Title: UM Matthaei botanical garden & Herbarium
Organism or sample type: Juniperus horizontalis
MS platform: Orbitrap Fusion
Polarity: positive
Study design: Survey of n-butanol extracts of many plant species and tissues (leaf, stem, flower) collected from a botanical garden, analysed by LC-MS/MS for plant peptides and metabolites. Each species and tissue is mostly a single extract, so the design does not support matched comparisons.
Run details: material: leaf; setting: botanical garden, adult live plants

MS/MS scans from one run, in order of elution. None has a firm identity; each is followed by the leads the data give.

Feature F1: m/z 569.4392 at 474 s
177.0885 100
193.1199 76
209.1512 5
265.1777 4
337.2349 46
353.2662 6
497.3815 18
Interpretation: Best ion formula, uncertain: C31H62NaO7+. This ion alone may not settle the call. Estimated probability 0.51.
Peak formulas, by exact mass: 497.3815: C27H54NaO6+ | 353.2662: C19H38NaO4+ | 337.2349: C18H34NaO4+ | 209.1512: C11H22NaO2+ | 193.1199: C10H18NaO2+

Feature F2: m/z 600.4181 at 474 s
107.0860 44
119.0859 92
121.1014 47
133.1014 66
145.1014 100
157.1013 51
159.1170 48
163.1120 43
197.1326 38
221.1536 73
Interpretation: Fragments with one fitting formula: 163.1120 C11H15O+, 159.1170 C12H15+, 157.1013 C12H13+, 145.1014 C11H13+, 133.1014 C10H13+, 121.1014 C9H13+, 119.0859 C9H11+, 107.0860 C8H11+. Candidate ion formulas, none certain: C36H59NO4P+, score 0.21.

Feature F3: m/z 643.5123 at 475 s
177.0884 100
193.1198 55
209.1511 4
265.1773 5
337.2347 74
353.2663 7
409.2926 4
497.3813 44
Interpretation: Candidate ion formulas, none certain: C35H72NaO8+, score 0.22.

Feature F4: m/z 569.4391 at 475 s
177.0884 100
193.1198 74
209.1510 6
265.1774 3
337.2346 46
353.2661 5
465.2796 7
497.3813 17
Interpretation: Candidate ion formulas, none certain: C31H62NaO7+, score 0.33.

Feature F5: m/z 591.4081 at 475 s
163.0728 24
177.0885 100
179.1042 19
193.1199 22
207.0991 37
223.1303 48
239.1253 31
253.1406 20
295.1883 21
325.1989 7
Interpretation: No confident match or formula.

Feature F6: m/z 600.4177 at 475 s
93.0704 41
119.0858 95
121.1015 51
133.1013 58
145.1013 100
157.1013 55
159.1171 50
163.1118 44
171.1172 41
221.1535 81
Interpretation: Fragments with one fitting formula: 171.1172 C13H15+, 159.1171 C12H15+, 157.1013 C12H13+, 145.1013 C11H13+, 133.1013 C10H13+, 121.1015 C9H13+, 119.0858 C9H11+, 93.0704 C7H9+. Candidate ion formulas, none certain: C36H59NO4P+, score 0.20.

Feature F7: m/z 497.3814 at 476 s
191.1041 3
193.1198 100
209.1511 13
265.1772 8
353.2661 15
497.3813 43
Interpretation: Candidate ion formulas, none certain: C27H54NaO6+, score 0.13.

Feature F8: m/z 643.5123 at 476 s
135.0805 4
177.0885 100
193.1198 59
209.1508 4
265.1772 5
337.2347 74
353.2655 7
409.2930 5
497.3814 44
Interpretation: Candidate ion formulas, none certain: C35H72NaO8+, score 0.20.

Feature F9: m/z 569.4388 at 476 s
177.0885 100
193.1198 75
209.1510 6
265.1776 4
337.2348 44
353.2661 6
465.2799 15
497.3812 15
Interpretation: Best ion formula, uncertain: C31H62NaO7+. This ion alone may not settle the call. Estimated probability 0.69.
Peak formulas, by exact mass: 497.3812: C27H54NaO6+ | 353.2661: C19H38NaO4+ | 337.2348: C18H34NaO4+ | 265.1776: C14H26NaO3+ | 209.1510: C11H22NaO2+ | 193.1198: C10H18NaO2+

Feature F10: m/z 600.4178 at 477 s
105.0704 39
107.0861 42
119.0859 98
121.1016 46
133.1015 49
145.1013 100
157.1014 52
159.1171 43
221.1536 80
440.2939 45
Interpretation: Fragments with one fitting formula: 159.1171 C12H15+, 157.1014 C12H13+, 145.1013 C11H13+, 133.1015 C10H13+, 121.1016 C9H13+, 119.0859 C9H11+, 107.0861 C8H11+, 105.0704 C8H9+. Candidate ion formulas, none certain: C36H59NO4P+, score 0.22.

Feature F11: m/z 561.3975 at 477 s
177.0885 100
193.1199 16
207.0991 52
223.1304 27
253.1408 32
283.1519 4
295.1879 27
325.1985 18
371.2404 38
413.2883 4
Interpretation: Best ion formula, uncertain: C28H58NaO9+. This ion alone may not settle the call. Estimated probability 0.72.
Peak formulas, by exact mass: 371.2404: C18H36NaO6+

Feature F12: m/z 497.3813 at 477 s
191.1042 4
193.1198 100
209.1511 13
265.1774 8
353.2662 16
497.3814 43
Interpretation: Candidate ion formulas, none certain: C27H54NaO6+, score 0.16.

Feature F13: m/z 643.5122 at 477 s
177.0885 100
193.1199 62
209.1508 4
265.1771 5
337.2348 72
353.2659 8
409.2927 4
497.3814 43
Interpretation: Candidate ion formulas, none certain: C35H72NaO8+, score 0.20.

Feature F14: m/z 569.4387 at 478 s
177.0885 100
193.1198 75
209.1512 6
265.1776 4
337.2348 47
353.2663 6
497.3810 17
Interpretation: Best ion formula, uncertain: C31H62NaO7+. This ion alone may not settle the call. Estimated probability 0.65.
Peak formulas, by exact mass: 497.3810: C27H54NaO6+ | 353.2663: C19H38NaO4+ | 337.2348: C18H34NaO4+ | 209.1512: C11H22NaO2+ | 193.1198: C10H18NaO2+

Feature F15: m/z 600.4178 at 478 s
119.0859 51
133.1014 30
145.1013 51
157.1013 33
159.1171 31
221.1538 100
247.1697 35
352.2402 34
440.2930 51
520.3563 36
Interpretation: Fragments with one fitting formula: 159.1171 C12H15+, 157.1013 C12H13+, 145.1013 C11H13+, 133.1014 C10H13+, 119.0859 C9H11+. Candidate ion formulas, none certain: C36H59NO4P+, score 0.23.

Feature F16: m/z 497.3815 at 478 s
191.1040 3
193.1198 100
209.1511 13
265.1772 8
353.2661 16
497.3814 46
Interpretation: Candidate ion formulas, none certain: C27H54NaO6+, score 0.12.

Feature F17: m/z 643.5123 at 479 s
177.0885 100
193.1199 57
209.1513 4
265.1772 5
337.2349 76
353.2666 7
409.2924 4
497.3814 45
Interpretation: Candidate ion formulas, none certain: C35H72NaO8+, score 0.22.

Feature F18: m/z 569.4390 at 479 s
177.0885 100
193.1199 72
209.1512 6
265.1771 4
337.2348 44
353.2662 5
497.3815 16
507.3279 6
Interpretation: Best ion formula, uncertain: C29H57N6O5+. This ion alone may not settle the call. Estimated probability 0.71.
Peak formulas, by exact mass: 497.3815: C25H49N6O4+ | 353.2662: C17H33N6O2+ | 337.2348: C16H29N6O2+ | 209.1512: C9H17N6+ | 193.1199: C8H13N6+ | 177.0885: C7H9N6+

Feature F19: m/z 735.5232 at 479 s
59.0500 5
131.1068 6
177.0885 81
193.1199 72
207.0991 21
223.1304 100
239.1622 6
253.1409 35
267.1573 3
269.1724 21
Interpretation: Best ion formula, uncertain: C37H76NaO12+. This ion alone may not settle the call. Estimated probability 0.62.
Peak formulas, by exact mass: 269.1724: C13H26NaO4+ | 239.1622: C12H24NaO3+ | 131.1068: C7H15O2+ | 59.0500: C3H7O+

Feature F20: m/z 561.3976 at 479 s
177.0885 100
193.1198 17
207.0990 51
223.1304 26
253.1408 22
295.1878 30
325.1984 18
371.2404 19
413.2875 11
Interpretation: Best ion formula, uncertain: C28H58NaO9+. This ion alone may not settle the call. Estimated probability 0.52.
Peak formulas, by exact mass: 413.2875: C21H42NaO6+ | 371.2404: C18H36NaO6+

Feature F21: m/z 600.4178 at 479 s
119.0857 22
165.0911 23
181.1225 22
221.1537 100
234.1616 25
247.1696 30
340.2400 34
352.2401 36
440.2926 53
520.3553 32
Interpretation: Fragments with one fitting formula: 119.0857 C9H11+. Candidate ion formulas, none certain: C36H59NO4P+, score 0.23.

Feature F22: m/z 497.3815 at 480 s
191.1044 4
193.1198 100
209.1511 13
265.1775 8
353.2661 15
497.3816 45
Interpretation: Candidate ion formulas, none certain: C27H54NaO6+, score 0.16.

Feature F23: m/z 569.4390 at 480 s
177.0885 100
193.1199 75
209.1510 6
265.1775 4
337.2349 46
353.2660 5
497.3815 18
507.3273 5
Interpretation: Candidate ion formulas, none certain: C31H62NaO7+, score 0.30.

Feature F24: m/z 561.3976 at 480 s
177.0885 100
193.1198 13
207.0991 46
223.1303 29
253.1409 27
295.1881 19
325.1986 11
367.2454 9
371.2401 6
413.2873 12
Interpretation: Best ion formula, uncertain: C28H58NaO9+. This ion alone may not settle the call. Estimated probability 0.53.
Peak formulas, by exact mass: 413.2873: C21H42NaO6+ | 371.2401: C18H36NaO6+

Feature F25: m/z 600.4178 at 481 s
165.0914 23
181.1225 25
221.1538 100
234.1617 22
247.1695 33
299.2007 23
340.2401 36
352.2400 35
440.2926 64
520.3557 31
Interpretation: Candidate ion formulas, none certain: C36H59NO4P+, score 0.23.

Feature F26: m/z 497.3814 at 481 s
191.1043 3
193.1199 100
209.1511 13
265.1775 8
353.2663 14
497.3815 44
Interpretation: Candidate ion formulas, none certain: C27H54NaO6+, score 0.16.

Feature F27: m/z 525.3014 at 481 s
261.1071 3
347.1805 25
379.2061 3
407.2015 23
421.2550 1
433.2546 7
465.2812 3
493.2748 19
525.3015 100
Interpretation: Losses from the precursor: CH4O to 493.2748, C2H4O2 to 465.2812. Candidate ion formulas, none certain: C35H41O4+, score 0.28.

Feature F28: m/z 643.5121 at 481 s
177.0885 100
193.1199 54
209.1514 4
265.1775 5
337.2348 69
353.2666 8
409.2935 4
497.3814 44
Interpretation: Candidate ion formulas, none certain: C35H72NaO8+, score 0.25.

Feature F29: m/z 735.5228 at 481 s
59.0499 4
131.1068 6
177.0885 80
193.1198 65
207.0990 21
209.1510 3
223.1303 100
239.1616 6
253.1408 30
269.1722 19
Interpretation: Best ion formula, uncertain: C37H76NaO12+. This ion alone may not settle the call. Estimated probability 0.68.
Peak formulas, by exact mass: 269.1722: C13H26NaO4+ | 239.1616: C12H24NaO3+ | 131.1068: C7H15O2+ | 59.0499: C3H7O+

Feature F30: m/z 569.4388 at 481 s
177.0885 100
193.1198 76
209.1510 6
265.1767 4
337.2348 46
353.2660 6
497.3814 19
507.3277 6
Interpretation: Candidate ion formulas, none certain: C31H62NaO7+, score 0.40.
